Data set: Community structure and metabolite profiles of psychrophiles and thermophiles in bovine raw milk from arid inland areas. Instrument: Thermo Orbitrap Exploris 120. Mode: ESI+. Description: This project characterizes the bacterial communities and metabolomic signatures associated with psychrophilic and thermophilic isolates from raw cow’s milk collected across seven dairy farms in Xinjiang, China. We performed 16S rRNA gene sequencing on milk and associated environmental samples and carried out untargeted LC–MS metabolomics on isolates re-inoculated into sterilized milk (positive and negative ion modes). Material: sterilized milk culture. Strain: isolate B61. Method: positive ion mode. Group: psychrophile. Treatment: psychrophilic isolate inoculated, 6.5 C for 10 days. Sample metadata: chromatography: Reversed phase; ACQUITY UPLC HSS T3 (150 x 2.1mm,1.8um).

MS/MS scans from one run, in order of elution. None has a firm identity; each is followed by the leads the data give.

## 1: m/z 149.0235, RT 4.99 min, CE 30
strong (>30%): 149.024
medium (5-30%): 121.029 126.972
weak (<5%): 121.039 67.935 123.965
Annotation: Ion formula C8H5O3+; adduct and structure open.

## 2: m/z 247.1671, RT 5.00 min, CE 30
strong (>30%): 124.087 [C6H10N3+]
medium (5-30%): 55.234 228.410 99.554
Annotation: Likely 3,3'-Iminobispropanenitrile, N#CCCNCCC#N (C6H9N3, [2M+H]+). Another ion of the same compound would help confirm this.

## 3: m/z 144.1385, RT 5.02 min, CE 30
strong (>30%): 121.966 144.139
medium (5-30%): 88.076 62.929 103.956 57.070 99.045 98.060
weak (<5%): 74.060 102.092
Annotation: C8H18NO+; most likely C8H17NO as [M+H]+. No structure assigned. Much of the strong signal is not assigned to this ion.

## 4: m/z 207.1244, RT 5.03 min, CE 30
strong (>30%): 165.114 [C8H13N4+ (C2H2O lost)] 57.070 [C4H9+] 77.006 71.086 [C5H11+] 124.087 [C6H10N3+ (C4H5NO lost)]
medium (5-30%): 148.087 [C8H10N3+ (C2H5NO lost)] 149.060 [C7H7N3O+•] 115.965 166.098 [C8H12N3O+ (C2H3N lost)] 128.053 177.060 141.063
Annotation: Best ion formula, uncertain: C10H15N4O+. The spectrum may be mixed.

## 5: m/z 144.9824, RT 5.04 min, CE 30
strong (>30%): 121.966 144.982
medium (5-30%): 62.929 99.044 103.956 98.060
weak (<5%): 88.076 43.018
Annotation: Likely inorganic or metal-containing ion. A better scan would help confirm this.

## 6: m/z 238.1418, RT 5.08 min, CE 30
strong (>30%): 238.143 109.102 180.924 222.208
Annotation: Ion formula C11H21NNaO3+; adduct and structure open. Another ion of the same compound would help confirm this.

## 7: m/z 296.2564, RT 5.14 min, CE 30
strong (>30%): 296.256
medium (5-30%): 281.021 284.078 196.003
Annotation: Ion formula C16H35NNaO2+; adduct and structure open. Another ion of the same compound would help confirm this.

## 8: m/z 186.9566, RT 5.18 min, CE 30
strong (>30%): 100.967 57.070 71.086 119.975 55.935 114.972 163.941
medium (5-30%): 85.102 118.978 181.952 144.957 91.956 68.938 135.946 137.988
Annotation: Likely inorganic or metal-containing ion. The spectrum may be mixed.

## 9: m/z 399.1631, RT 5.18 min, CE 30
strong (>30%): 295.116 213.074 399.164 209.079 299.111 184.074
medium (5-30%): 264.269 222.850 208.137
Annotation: Ranked ion formulas (unconfirmed): C17H28NaO9+ (74% of fragment height). The first would be C17H28O9 as [M+Na]+. Assuming C17H28NaO9+: assigned ions: 299.111 C12H20NaO7+, 295.116 C13H20NaO6+, 213.074 C8H14NaO5+, 209.079 C9H14NaO4+.

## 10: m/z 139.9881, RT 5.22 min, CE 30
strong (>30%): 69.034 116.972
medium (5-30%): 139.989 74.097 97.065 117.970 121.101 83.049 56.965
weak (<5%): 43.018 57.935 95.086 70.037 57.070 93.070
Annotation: Likely inorganic or metal-containing ion. A better scan would help confirm this. The spectrum may be mixed.

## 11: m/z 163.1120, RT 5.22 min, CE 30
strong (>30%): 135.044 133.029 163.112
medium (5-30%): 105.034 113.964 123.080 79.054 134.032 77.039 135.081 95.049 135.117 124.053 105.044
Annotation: Ion formula C11H15O+; adduct and structure open. A better scan would help confirm this. The spectrum may be mixed.

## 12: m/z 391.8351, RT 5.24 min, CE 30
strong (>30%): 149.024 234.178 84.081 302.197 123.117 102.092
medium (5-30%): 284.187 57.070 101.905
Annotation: Low-mass fragments fit 123.117 C9H15+, 102.092 C5H12NO+, 84.081 C5H10N+, 57.070 C4H9+. The spectrum may be mixed.

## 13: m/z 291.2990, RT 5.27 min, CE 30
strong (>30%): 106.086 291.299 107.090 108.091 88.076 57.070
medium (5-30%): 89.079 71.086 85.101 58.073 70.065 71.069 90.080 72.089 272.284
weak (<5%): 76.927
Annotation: Low-mass fragments fit 106.086 C4H12NO2+, 88.076 C4H10NO+, 85.101 C6H13+, 71.086 C5H11+, 70.065 C4H8N+, 57.070 C4H9+.

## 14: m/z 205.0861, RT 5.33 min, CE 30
strong (>30%): 149.024 [C8H5O3+ (C4H8 lost)]
medium (5-30%): 148.862 114.972 132.983
Annotation: C12H13O3+; most likely C12H12O3 as [M+H]+. No structure assigned.
Ranked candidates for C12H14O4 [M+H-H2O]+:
0.13 Monobutyl phthalate, CCCCOC(=O)c1ccccc1C(=O)O
0.87 something else

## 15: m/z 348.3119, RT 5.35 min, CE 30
strong (>30%): 348.312 [precursor] 256.264 [C16H34NO+ (C3H8O3 lost)]
medium (5-30%): 300.291 [C18H38NO2+ (CH4O2 lost)] 86.060 [C4H8NO+] 166.108 [C6H16NO4+] 141.982 117.971 56.049 [C3H6N+]
Annotation: C19H42NO4+; most likely C19H41NO4 as [M+H]+. No structure assigned. Likely class: Organonitrogen compounds.
Ranked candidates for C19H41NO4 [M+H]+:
0.20 CCCCCCCCCCCCC[N+]([O-])(CCO)CCOCCO (in silico)
0.80 something else

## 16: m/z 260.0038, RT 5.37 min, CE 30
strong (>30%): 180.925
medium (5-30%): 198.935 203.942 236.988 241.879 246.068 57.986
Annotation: Likely inorganic or metal-containing ion.
